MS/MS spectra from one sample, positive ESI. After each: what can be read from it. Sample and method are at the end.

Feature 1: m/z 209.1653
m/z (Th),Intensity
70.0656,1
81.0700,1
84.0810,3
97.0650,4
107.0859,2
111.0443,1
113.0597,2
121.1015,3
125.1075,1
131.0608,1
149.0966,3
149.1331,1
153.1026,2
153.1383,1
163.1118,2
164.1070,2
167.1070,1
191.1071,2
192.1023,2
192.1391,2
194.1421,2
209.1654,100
Main product ions: 192.1391 C12H18NO+, 153.1026 C8H13N2O+, 149.0966 C10H13O+, 121.1015 C9H13+, 97.0650 C6H9O+, 84.0810 C5H10N+. C12H21N2O+; most likely C12H20N2O as [M+H]+. No structure assigned. Estimated probability 0.82. RT = 218 s

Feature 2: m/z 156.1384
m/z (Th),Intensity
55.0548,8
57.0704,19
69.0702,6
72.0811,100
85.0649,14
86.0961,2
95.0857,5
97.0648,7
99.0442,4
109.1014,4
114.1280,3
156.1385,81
Fragment formulas: 85.0649 C5H9O+, 72.0811 C4H10N+, 57.0704 C4H9+, 55.0548 C4H7+. C9H18NO+; most likely C9H17NO as [M+H]+. No structure assigned. Estimated probability 0.85. RT = 220 s

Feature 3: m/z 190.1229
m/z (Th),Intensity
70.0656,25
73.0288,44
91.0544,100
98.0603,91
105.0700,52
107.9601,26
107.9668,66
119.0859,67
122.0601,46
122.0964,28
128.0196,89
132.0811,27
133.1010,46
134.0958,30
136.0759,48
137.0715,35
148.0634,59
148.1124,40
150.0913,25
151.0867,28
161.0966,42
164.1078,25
Assigned ions: 119.0859 C9H11+, 105.0700 C8H9+, 98.0603 C5H8NO+, 91.0544 C7H7+. Best ion formula, uncertain: C12H16NO+. Estimated probability 0.85. RT = 220 s.
Possible structures for C12H17NO2 [M+H-H2O]+ (probability): Ciclopirox, Cc1cc(C2CCCCC2)n(O)c(=O)c1, p=0.22; not listed, p=0.78

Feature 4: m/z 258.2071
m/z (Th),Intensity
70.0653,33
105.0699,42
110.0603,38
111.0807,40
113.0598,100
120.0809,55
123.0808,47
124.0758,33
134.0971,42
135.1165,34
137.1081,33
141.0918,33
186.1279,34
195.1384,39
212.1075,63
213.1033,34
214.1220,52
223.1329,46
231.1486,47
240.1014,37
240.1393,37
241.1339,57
Best ion formula, uncertain: C14H28NO3+. A better scan would help confirm this. Estimated probability 0.77. RT = 221 s

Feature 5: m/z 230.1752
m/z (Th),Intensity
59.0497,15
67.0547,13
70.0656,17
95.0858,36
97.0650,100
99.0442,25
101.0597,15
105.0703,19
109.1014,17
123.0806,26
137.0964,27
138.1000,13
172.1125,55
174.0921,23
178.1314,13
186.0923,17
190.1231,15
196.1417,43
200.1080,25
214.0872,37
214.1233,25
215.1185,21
C12H24NO3+; most likely C12H20O3 as [M+NH4]+. No structure assigned. Estimated probability 0.85. RT = 224 s

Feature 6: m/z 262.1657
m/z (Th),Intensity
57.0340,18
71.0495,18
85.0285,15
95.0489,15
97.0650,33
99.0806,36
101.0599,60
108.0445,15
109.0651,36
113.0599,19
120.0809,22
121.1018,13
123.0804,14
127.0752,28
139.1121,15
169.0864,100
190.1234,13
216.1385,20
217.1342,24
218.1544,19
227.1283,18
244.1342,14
Ion formula C12H24NO5+; adduct and structure open. A better scan would help confirm this. Estimated probability 0.93. RT = 225 s

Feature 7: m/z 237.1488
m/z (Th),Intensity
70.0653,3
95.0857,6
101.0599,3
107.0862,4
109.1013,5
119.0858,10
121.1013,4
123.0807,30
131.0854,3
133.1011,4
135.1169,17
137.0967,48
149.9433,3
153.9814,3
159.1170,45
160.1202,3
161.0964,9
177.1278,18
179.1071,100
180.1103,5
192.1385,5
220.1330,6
C14H21O3+; most likely C14H20O3 as [M+H]+. No structure assigned. Estimated probability 0.80. RT = 226 s.
Possible structures for C14H20O3 [M+H]+ (probability): CC(=O)C=C(C)C12OOC(C=C1C)CC2(C)C, p=0.47; CC(=O)C=C(C)C12OC1(C)C1OC1CC2(C)C, p=0.12; 4-[5-(4-oxopentan-2-yl)furan-2-yl]pentan-2-one, CC(=O)CC(C)c1ccc(C(C)CC(C)=O)o1, p=0.10; not listed, p=0.31

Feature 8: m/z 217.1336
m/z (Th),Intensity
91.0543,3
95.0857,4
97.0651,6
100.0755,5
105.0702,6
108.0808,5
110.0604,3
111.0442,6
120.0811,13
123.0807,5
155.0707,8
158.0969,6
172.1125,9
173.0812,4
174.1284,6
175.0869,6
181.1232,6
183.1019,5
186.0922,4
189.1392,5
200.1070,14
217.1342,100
Assigned ions: 200.1070 C13H14NO+, 174.1284 C12H16N+, 172.1125 C12H14N+, 120.0811 C8H10N+, 105.0702 C8H9+, 97.0651 C6H9O+. C13H17N2O+; most likely C13H16N2O as [M+H]+. No structure assigned. Estimated probability 0.83. RT = 227 s

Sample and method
Sample origin: Homo sapiens
MS platform: Q Exactive
Preparation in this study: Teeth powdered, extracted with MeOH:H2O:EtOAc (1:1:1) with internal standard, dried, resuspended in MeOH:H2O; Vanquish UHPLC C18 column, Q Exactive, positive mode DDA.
Material: tooth crown (enamel and dentin)
Treatment: hydrogen peroxide bleaching
Method: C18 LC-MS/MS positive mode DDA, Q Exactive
Dataset: phase 3 300 human teeth samples
MassIVE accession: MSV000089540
